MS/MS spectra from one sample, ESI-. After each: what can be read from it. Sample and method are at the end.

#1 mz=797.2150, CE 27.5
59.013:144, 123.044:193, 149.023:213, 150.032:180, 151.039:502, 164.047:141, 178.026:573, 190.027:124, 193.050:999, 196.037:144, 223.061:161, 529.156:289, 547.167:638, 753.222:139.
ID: By mass alone: 150.032 C6H4N3O2-.

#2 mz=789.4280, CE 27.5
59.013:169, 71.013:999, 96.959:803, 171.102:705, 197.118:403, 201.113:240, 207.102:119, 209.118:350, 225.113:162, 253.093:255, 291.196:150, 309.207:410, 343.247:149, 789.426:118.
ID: Best ion formula, uncertain: C39H65O16-. The call may need more than this one scan.

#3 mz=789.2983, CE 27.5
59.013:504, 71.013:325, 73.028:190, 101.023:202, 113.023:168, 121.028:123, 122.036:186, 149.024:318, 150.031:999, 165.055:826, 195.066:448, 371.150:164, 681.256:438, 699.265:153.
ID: By mass alone: 150.031 C6H4N3O2-, 122.036 C5H4N3O-.

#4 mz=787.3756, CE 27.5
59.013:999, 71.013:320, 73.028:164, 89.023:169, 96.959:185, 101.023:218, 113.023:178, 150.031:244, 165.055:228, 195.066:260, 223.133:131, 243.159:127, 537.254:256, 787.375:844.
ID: By mass alone: 150.031 C6H4N3O2-.

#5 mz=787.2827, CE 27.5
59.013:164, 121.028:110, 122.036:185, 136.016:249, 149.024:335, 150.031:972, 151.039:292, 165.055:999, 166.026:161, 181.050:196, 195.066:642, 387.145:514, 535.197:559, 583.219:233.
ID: By mass alone: 166.026 C6H4N3O3-, 150.031 C6H4N3O2-, 122.036 C5H4N3O-.

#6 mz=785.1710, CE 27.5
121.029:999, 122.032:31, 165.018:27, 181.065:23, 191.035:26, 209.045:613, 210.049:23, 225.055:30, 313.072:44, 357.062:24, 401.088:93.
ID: Peaks explained: 401.088 C20H17O9-, 313.072 C17H13O6-, 209.045 C10H9O5-. Best ion formula, uncertain: C40H33O17-.

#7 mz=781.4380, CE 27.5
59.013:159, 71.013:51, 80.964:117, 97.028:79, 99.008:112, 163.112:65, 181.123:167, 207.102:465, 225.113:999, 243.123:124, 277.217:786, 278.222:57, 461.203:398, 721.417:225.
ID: Mass differences fit C2H4O2 to 721.417. Fragment formulas: 277.217 C18H29O2-, 225.113 C12H17O4-, 207.102 C12H15O3-. Best ion formula, uncertain: C41H65O14-. Confidence 0.58.

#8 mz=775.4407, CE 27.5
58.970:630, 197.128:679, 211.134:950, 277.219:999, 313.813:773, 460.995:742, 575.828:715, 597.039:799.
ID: Fragment formulas: 277.219 C18H29O2-, 211.134 C12H19O3-. A weak lead: PI 30:3, C39H69O13P, [M-H]-. Some main peaks are unassigned, so the spectrum may be mixed.

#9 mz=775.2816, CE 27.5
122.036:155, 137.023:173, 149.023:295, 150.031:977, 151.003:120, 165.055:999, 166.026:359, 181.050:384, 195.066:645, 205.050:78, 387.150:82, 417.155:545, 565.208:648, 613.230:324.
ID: Mass differences fit C6H10O5 to 613.230. By mass alone: 166.026 C6H4N3O3-, 150.031 C6H4N3O2-, 122.036 C5H4N3O-.

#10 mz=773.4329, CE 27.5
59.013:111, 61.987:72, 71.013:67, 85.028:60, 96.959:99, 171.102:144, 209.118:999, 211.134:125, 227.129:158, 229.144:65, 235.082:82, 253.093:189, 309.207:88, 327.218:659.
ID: Best ion formula, uncertain: C39H65O15-. Confidence 0.59.

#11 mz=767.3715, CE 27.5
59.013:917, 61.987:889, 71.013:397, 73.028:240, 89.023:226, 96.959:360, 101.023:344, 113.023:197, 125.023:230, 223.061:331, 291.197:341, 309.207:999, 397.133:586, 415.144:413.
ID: No confident match or formula.

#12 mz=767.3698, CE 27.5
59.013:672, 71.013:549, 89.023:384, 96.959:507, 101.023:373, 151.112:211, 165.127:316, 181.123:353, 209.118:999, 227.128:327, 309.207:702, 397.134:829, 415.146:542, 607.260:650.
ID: Fragment formulas: 415.146 C15H27O13-, 309.207 C18H29O4-. Best ion formula, uncertain: C35H59O18-.

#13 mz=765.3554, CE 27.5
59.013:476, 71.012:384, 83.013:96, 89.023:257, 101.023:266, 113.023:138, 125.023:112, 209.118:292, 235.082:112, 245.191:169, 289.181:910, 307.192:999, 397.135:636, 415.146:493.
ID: Fragment formulas: 307.192 C18H27O4-, 289.181 C18H25O3-. Best ion formula, uncertain: C35H57O18-. Confidence 0.63.

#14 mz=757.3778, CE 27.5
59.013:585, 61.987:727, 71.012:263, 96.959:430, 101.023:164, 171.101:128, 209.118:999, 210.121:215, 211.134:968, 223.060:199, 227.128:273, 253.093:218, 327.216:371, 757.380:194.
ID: Fragment formulas: 253.093 C9H17O8-, 211.134 C12H19O3-. Best ion formula, uncertain: C35H62ClO15-.

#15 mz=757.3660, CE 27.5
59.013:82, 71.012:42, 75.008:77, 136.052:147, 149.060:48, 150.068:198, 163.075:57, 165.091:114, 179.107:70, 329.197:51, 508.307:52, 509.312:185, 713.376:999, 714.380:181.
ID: Assigned ions: 713.376 C36H57O14-, 509.312 C28H45O8-, 179.107 C11H15O2-. Best ion formula, uncertain: C37H57O16-. Confidence 0.63.

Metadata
Organism listed for the study: Artocarpus heterophyllus
Mass spectrometer: Q Exactive
Project: Reference metabolome of Artocarpus heterophyllus, several tissues, redundant spectra removed
